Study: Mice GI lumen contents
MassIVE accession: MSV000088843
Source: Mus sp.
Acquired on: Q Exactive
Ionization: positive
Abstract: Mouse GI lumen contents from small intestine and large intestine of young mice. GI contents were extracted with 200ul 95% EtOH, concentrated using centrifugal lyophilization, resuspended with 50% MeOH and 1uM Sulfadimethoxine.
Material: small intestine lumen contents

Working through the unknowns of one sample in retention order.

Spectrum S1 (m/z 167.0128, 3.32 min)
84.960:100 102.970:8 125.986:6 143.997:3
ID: Reads as inorganic or metal-containing ion.

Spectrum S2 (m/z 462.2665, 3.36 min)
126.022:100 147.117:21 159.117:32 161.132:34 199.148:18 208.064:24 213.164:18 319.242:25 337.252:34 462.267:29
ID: Ion formula probably C26H40NO4S+. Possibly formed in the source.

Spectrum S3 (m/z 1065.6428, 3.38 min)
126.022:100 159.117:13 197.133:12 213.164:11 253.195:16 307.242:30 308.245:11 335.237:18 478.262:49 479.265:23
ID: Small ions: 159.117 C12H15+.

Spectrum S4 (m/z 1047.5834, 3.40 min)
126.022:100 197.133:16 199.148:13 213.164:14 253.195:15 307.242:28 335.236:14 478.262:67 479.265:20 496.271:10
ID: Unassigned.

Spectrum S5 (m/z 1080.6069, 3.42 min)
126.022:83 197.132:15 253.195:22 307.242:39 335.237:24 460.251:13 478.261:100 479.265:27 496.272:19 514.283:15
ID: Ion formula probably C52H94N3O16S2+. This ion alone may not settle the call.

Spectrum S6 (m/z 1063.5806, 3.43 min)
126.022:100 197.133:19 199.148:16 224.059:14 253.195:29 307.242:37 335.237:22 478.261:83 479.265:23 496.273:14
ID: Ion formula probably C52H91N2O16S2+. Class: Steroids and steroid derivatives.
Chance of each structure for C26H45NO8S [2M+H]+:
- CC(CC(O)C(=O)NCCS(=O)(=O)O)C1CCC2C3C(O)CC4CC(O)CCC4(C)C3CC(O)C12C, p=0.30
- CC(CC(O)C(=O)NCCS(=O)(=O)O)C1CC(O)C2C3C(O)CC4CC(O)CCC4(C)C3CCC12C, p=0.05
- other, p=0.65

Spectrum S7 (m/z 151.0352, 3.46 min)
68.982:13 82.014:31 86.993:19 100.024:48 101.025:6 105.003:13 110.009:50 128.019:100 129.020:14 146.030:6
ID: Probably not a sample metabolite as such: magnesium adduct ion, MgC5H7N2O2+.

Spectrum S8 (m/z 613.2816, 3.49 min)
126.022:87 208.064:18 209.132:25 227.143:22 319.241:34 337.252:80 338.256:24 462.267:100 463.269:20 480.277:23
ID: Ion formula C26H49N2O10S2+; adduct and structure open. Class: Steroids and steroid derivatives.

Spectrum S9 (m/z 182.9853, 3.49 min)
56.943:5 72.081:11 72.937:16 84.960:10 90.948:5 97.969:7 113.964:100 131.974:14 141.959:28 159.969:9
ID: Reads as inorganic or metal-containing ion.

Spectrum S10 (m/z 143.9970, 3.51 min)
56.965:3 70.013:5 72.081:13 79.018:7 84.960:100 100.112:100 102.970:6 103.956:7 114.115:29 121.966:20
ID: Reads as inorganic or metal-containing ion. This scan alone may not settle the call.

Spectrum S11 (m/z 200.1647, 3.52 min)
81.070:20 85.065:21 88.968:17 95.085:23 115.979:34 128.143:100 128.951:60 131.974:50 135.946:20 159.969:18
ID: Ion formula probably C11H22NO2+. This scan alone may not settle the call. Some main peaks are unassigned, so the spectrum may be mixed.

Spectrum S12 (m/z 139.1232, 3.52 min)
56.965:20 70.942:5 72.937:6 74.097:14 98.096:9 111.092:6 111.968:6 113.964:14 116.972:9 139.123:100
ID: Ion formula probably C8H15N2+. This spectrum alone may not be enough to confirm it.

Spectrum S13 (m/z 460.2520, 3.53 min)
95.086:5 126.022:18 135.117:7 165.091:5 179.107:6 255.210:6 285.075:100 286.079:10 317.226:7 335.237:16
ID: Small ions: 135.117 C10H15+, 95.086 C7H11+.

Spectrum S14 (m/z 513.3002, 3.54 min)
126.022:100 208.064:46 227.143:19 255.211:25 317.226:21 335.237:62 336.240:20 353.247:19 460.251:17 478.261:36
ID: Ion formula probably C26H45N2O6S+. This ion alone may not settle the call.

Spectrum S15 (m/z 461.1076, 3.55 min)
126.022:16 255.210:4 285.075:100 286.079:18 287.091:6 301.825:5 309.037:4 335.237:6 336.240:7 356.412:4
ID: Ion formula probably C22H21O11+.

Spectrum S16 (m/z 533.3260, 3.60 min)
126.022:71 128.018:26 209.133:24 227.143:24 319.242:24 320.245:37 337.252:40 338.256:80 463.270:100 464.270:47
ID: Ion formula probably C26H49N2O7S+. Class: Steroids and steroid derivatives.

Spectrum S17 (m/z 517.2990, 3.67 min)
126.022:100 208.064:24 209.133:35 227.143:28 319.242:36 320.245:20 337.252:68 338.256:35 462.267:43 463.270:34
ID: Not annotated.

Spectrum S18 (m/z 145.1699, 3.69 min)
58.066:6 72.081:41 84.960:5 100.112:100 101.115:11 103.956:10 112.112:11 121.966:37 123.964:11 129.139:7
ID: Ion C8H21N2+, likely [M+H]+ of C8H20N2; structure open.
Chance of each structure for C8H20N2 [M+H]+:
- N,N'-diethylbutane-1,4-diamine, CCNCCCCNCC, p=0.27
- other, p=0.73

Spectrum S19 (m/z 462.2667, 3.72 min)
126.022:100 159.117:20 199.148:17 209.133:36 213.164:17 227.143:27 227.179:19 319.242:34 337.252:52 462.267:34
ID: Ion formula probably C26H40NO4S+.

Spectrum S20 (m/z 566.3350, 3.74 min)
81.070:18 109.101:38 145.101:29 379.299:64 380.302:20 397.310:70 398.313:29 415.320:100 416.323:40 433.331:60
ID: Ion formula probably C27H52NO9S+.

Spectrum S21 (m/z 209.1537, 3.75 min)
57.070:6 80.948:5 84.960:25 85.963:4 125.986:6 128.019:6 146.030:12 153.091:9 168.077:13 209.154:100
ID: Ion formula C13H21O2+; adduct and structure open. This scan alone may not settle the call.

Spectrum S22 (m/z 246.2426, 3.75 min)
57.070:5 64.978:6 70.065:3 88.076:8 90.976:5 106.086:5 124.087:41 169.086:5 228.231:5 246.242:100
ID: Ion formula C14H32NO2+; adduct and structure open.

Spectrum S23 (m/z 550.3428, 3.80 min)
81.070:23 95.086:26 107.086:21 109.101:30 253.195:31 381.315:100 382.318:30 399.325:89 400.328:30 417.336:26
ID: Ion C27H52NO8S+, likely [M+NH4]+ of C27H48O8S; structure open.
Chance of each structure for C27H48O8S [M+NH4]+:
- CC(CCCC(C)(O)COS(=O)(=O)O)C1CCC2C3C(O)CC4CC(O)CCC4(C)C3CC(O)C12C, p=0.14
- 5b-Cyprinol sulfate, CC(CCCC(CO)COS(=O)(=O)O)C1CCC2C3C(O)CC4CC(O)CCC4(C)C3CC(O)C12C, p=0.06
- CC(CO)C(CCC(C)C1CCC2C3C(O)CC4CC(O)CCC4(C)C3CC(O)C12C)OS(=O)(=O)O (in silico), p=0.03
- other, p=0.77

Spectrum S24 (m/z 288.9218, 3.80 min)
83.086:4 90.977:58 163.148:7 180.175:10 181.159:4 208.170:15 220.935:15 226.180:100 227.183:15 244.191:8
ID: Reads as inorganic or metal-containing ion. This scan alone may not settle the call.

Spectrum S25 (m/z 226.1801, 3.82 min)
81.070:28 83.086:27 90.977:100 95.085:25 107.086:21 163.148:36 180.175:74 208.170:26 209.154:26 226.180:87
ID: Ion formula probably C13H24NO2+.

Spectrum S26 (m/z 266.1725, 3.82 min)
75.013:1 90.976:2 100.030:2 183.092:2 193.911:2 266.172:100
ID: Ion formula C13H25NNaO3+; adduct and structure open. This ion alone may not settle the call.

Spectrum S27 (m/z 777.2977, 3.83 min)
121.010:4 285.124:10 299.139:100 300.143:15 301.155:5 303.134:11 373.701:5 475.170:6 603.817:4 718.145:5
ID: Ion C39H45N4O13+, likely [M+H]+ of C39H44N4O13; structure open. Class: Tetrapyrroles and derivatives.

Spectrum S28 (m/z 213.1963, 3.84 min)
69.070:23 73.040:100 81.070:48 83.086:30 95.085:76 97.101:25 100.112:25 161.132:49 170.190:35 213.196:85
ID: Ion C12H25N2O+, likely [M+H]+ of C12H24N2O; structure open.
Chance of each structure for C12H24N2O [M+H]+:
- C=CCCCCCCCCCNC(N)=O (in silico), p=0.20
- other, p=0.80

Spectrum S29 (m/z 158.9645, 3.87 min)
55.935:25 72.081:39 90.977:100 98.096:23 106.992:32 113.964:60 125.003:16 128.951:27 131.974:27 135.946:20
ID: Reads as inorganic or metal-containing ion.

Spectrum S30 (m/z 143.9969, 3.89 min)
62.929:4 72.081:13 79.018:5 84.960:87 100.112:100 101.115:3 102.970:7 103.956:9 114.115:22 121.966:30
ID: Reads as inorganic or metal-containing ion. This scan alone may not settle the call.

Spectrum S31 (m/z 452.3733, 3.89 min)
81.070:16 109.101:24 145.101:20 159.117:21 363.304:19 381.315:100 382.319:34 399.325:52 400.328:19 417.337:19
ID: Ion C27H50NO4+, likely [M+NH4]+ of C27H46O4; structure open.
Chance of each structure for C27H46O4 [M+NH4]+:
- 3alpha,7alpha,12alpha-trihydroxy-5beta-cholestan-26-al, CC(C=O)CCCC(C)C1CCC2C3C(O)CC4CC(O)CCC4(C)C3CC(O)C12C, p=0.12
- 5-Cholestene-3beta,7alpha,12alpha,25-tetrol, CC(CCCC(C)(C)O)C1CCC2C3C(O)C=C4CC(O)CCC4(C)C3CC(O)C12C, p=0.04
- CC(CCC(O)C(C)(C)O)C1CCC2C3C(O)CC4CC(=O)CCC4(C)C3CCC12C, p=0.03
- other, p=0.81

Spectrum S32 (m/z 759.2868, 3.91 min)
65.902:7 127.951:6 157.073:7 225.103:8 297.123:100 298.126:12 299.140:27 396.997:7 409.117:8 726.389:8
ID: Ion C39H43N4O12+, likely [M+H]+ of C39H42N4O12; structure open. Class: Tetrapyrroles and derivatives. This scan alone may not settle the call.

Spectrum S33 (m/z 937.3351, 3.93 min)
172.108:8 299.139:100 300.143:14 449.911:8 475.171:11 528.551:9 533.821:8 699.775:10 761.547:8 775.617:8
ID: Ion C45H53N4O18+, likely [M+H]+ of C45H52N4O18; structure open.

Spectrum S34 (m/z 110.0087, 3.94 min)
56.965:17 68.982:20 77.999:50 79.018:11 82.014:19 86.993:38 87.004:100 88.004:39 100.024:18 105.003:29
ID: Probably not a sample metabolite as such: magnesium adduct ion, MgC3H4NO2+.
